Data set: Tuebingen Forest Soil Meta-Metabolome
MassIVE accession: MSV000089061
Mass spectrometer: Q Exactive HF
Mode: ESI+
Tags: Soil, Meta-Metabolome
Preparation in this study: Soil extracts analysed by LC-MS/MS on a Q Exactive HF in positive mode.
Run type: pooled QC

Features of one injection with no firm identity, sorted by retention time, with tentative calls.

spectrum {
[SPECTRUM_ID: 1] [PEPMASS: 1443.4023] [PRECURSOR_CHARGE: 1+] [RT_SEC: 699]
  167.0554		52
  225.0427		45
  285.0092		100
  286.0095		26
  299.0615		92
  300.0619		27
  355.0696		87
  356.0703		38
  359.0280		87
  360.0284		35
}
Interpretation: Likely siloxane background ion.

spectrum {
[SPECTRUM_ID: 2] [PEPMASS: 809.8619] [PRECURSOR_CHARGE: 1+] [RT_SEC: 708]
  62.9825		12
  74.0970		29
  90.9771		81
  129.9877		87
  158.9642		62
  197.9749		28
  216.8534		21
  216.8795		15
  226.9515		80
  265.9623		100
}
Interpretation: Fragments with one fitting formula: 74.0970 C4H12N+. Formula: undetermined. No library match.

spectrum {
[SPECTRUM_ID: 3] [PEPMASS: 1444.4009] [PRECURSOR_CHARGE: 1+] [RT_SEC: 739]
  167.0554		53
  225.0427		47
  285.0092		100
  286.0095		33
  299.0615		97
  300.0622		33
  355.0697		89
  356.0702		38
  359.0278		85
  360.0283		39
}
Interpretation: Likely siloxane background ion.

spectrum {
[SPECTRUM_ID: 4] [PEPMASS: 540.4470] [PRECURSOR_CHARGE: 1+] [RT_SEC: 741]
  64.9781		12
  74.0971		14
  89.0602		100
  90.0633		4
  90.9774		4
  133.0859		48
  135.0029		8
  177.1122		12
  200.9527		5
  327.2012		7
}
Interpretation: Tentatively CCCCCCCCCCCCCCOCCOCCOCCOCCOCCOCCOCCO or a related isomer (C28H58O8, [M+NH4]+). Likely class: Organooxygen compounds.
Peaks: 327.2012 = C14H31O8+
Ranked candidates for C28H58O8 [M+NH4]+: CCCCCCCCCCCCCCOCCOCCOCCOCCOCCOCCOCCO (0.37); other (0.63)

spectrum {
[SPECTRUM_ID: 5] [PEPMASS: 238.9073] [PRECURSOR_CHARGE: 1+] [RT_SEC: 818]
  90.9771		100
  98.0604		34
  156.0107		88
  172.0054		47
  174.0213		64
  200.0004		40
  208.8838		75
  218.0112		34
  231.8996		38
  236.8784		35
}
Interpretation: Likely inorganic or metal-containing ion.

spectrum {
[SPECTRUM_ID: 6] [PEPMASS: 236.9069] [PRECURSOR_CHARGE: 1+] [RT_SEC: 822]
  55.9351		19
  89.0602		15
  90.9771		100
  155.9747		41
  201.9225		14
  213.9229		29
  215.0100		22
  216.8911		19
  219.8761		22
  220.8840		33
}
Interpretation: Likely inorganic or metal-containing ion.

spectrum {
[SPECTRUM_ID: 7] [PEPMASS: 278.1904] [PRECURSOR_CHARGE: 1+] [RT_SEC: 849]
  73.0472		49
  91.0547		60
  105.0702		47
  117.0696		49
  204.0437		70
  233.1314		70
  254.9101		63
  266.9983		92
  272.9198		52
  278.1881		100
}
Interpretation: Fragments with one fitting formula: 117.0696 C9H9+, 105.0702 C8H9+, 91.0547 C7H7+. Commonly read as 91.0547 (benzyl or tropylium), though other structures fit. Formula: undetermined. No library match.

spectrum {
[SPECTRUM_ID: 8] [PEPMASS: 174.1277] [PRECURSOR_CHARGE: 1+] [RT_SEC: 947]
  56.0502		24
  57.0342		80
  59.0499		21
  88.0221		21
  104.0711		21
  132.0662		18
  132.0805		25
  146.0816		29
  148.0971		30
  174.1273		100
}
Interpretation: Tentative composition C12H16N+. Much of the strong signal is not assigned to this ion.
